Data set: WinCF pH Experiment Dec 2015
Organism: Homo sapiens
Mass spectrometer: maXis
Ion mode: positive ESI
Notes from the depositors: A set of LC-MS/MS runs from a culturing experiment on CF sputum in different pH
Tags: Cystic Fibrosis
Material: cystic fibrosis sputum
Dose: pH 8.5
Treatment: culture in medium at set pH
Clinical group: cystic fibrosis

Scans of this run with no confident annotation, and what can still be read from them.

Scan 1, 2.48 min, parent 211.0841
strong (>30%): 168.068 [C11H8N2+•] 183.089
medium (5-30%): 120.080 122.970 128.987 134.940 136.925 140.026 140.954 144.868 156.076 182.089 183.977 185.095 186.936 196.063 [C12H8N2O+•] 197.067 211.084 [C13H11N2O+ precursor]
Interpretation: Ion formula probably C13H11N2O+.
Structure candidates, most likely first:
  Pyocyanin, C[n+]1c2ccccc2nc2c([O-])cccc21 as [M+H]+, p=25%
  1-Methoxyphenazine, COc1cccc2nc3ccccc3nc12 as [M+H]+, p=6%
  C[n+]1c2ccccc2nc2cc(O)ccc21 as [M]+, p=3%
  something else, p=66%

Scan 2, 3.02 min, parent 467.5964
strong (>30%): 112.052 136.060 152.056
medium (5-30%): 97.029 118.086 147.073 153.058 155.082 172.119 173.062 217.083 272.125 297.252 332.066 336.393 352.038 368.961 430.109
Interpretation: By mass alone: 118.086 C5H12NO2+, 97.029 C5H5O2+. No confident formula. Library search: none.

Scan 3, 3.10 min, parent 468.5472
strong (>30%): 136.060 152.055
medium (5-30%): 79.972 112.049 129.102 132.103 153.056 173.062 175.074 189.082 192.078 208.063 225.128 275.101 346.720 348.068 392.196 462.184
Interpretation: By mass alone: 112.049 C4H6N3O+. No confident formula. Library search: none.

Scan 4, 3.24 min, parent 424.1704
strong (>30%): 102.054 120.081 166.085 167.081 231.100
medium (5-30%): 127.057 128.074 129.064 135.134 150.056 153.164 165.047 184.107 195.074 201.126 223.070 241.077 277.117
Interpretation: By mass alone: 153.164 C11H21+, 120.081 C8H10N+, 102.054 C4H8NO2+. No confident formula. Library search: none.

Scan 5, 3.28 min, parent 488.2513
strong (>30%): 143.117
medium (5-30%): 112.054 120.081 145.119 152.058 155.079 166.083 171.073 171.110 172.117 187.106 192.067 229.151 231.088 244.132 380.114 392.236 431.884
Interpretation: By mass alone: 172.117 C6H14N5O+, 120.081 C8H10N+. No confident formula. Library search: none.

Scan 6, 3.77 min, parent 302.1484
strong (>30%): 132.077 142.064 [C10H8N+ (loss of C6H12N2O3)] 159.090 [C10H11N2+ (loss of C6H9NO3)]
medium (5-30%): 102.097 113.121 115.054 [C9H7+ (loss of C7H13N3O3)] 117.056 [C8H7N+•] 129.127 130.030 130.065 [C9H8N+ (loss of C7H12N2O3)] 141.020 143.111 171.109 181.101 [C14H13+ (loss of C2H7N3O3)] 183.110 192.062 209.137 260.150 [C15H20N2O2+•]
Interpretation: Ion formula probably C16H20N3O3+.
Structure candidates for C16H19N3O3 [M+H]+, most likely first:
  trp-pro, NC(Cc1c[nH]c2ccccc12)C(=O)N1CCCC1C(=O)O, p=21%
  CC(=O)C1(NC(=O)C(N)Cc2c[nH]c3ccccc23)COC1, p=3%
  something else, p=76%

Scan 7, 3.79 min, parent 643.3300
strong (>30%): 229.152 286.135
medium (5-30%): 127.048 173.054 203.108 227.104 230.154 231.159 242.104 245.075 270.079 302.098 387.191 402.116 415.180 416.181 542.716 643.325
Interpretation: By mass alone: 173.054 C6H9N2O4+. No confident formula. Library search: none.

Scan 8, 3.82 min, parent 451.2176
strong (>30%): 110.071 [C5H8N3+] 120.081 [C8H10N+] 129.103 [C6H13N2O+] 240.134 [C11H18N3O3+]
medium (5-30%): 102.059 103.054 [C8H7+] 121.080 145.059 159.113 [C7H15N2O2+] 165.100 203.084 [C16H11+] 217.098 274.138 [C11H20N3O5+ (loss of C10H11NO2)] 302.108 [C12H18N2O7+•] 377.128 400.245 415.107 417.675
Interpretation: Ion formula probably C21H31N4O7+. This scan alone may not settle the call.

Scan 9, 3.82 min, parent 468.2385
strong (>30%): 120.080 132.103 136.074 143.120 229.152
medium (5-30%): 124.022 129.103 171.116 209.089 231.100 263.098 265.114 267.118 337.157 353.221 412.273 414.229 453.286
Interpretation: By mass alone: 171.116 C13H15+, 120.080 C8H10N+. No confident formula. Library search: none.

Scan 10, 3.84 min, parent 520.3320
strong (>30%): 120.081 133.086 [C6H13O3+] 136.070 177.111 [C8H17O4+] 217.085 [C13H13O3+] 221.137 [C10H21O5+] 503.302 [C22H47O12+ (loss of NH3)] 504.304
medium (5-30%): 116.073 127.118 173.134 199.179 211.140 221.176 [C14H23NO+•] 244.094 [C14H14NO3+] 263.136 442.663 496.276
Interpretation: Ion formula probably C22H50NO12+.

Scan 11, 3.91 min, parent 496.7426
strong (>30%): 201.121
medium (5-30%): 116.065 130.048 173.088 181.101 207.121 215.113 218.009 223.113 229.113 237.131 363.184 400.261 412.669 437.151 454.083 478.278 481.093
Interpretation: No confident formula. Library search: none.

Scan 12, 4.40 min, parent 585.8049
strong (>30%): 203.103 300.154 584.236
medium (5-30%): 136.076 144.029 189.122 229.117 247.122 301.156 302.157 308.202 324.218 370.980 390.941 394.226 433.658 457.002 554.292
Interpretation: By mass alone: 144.029 C5H6NO4+, 136.076 C8H10NO+. No confident formula. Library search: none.

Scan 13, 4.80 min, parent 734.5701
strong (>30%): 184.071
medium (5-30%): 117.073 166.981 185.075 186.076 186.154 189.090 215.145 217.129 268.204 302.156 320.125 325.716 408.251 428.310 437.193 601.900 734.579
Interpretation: Ion formula probably C40H81NO8P+.

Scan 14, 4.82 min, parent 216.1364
strong (>30%): 159.067 [C10H9NO+•] 216.137 [C14H18NO+ precursor]
medium (5-30%): 103.029 109.098 116.051 122.946 124.121 130.067 133.033 136.922 141.053 146.062 158.059 [C10H8NO+ (loss of C4H10)] 160.066 168.815 172.073 173.084 198.089
Interpretation: Likely formula C14H17NO ([M+H]+, ion C14H18NO+). This scan alone may not settle the call.
Structure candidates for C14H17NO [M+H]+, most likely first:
  Pseudane V, CCCCCc1cc(=O)c2ccccc2[nH]1, p=28%
  2-isopentylquinoline-4-one, CC(C)CCc1cc(=O)c2ccccc2[nH]1, p=4%
  something else, p=68%

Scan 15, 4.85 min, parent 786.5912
strong (>30%): 184.073 [C5H15NO4P+]
medium (5-30%): 103.059 120.082 185.070 186.081 299.109 313.107 487.225 502.196 504.930 529.935 598.247 602.611 644.603 686.998 782.547 784.576 786.594 [C44H85NO8P+ precursor]
Interpretation: Ion formula probably C44H85NO8P+.

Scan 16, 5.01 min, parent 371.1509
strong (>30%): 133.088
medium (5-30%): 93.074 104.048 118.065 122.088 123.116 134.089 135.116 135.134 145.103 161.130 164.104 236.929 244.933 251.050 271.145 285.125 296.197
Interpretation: By mass alone: 118.065 C8H8N+. No confident formula. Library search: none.

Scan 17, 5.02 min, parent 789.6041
strong (>30%): 184.072 [C5H15NO4P+]
medium (5-30%): 123.085 148.039 [C8H6NO2+] 185.071 217.059 300.265 438.211 478.019 504.274 549.903 551.933 574.230 605.540 617.519 631.068 664.874 717.451 757.805
Interpretation: Ion formula probably C43H86N2O8P+.

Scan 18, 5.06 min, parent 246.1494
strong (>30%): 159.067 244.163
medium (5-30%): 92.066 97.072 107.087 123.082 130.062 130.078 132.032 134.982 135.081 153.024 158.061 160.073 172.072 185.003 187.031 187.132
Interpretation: By mass alone: 135.081 C9H11O+. No confident formula. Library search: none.

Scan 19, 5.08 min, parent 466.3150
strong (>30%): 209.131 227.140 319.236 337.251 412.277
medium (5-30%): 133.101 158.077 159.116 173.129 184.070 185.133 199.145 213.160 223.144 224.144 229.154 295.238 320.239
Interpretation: [M+H]+ of C26H43NO6; probably glycocholic acid, CC(CCC(=O)NCC(=O)O)C1CCC2C3C(O)CC4CC(O)CCC4(C)C3CC(O)C12C or a near isomer.

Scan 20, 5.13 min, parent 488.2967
strong (>30%): 488.297 [C26H43NNaO6+ precursor]
medium (5-30%): 412.283 413.267 414.265 [C25H36NO4+ (loss of CH7NaO2)] 415.273 470.283 [C26H41NNaO5+ (loss of H2O)]
weak (<5%): 144.089 173.091 195.132 200.157 [C15H20+•] 213.158 255.025 326.804 338.247 396.293 471.287 472.292 479.759
Interpretation: Tentatively glycocholic acid, CC(CCC(=O)NCC(=O)O)C1CCC2C3C(O)CC4CC(O)CCC4(C)C3CC(O)C12C or a related isomer (C26H43NO6, [M+Na]+). Class: Steroids and steroid derivatives.

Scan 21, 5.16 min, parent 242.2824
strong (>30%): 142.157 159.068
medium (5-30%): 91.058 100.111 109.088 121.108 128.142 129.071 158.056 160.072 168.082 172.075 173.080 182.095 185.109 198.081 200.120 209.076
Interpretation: Ion formula probably C16H36N+. Much of the strong signal is not assigned to this ion.

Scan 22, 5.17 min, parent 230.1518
strong (>30%): 159.067 [C10H9NO+•] 230.149
medium (5-30%): 92.045 115.051 118.069 130.067 146.062 160.073 161.074 172.075 [C11H10NO+ (loss of C4H10)] 173.077 183.075 200.103
weak (<5%): 119.086 [C9H11+ (loss of C6H9NO)] 128.063 140.047 171.093 174.078
Interpretation: Likely formula C15H19NO ([M+H]+, ion C15H20NO+). Class: Quinolines and derivatives. This scan alone may not settle the call.
Structure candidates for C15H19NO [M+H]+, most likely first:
  2-hexyl-1H-quinolin-4-one, CCCCCCc1cc(=O)c2ccccc2[nH]1 (in silico), p=14%
  2-(2,3-dimethylbutyl)quinoline-4-one, CC(C)C(C)Cc1cc(=O)c2ccccc2[nH]1, p=5%
  something else, p=81%

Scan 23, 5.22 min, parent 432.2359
strong (>30%): 119.086 [C9H11+]
medium (5-30%): 107.086 [C8H11+] 110.070 120.087 129.052 133.061 133.099 135.080 [C9H11O+] 136.078 172.952 174.990 211.172 226.078 [C18H10+•] 281.161 [C15H23NO4+•] 311.323 313.210 336.940 351.218
Interpretation: Ion formula probably C24H34NO6+.

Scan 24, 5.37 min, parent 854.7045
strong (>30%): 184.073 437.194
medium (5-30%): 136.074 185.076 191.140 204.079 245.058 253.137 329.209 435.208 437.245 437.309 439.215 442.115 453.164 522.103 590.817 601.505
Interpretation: Ion formula probably C49H97N3O6P+. Another ion of the same compound would help confirm this.

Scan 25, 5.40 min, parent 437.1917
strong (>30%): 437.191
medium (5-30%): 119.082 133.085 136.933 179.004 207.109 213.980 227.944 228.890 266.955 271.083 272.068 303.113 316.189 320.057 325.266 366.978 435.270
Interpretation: Ion formula probably C24H30NaO6+. Another ion of the same compound would help confirm this. Much of the strong signal is not assigned to this ion.
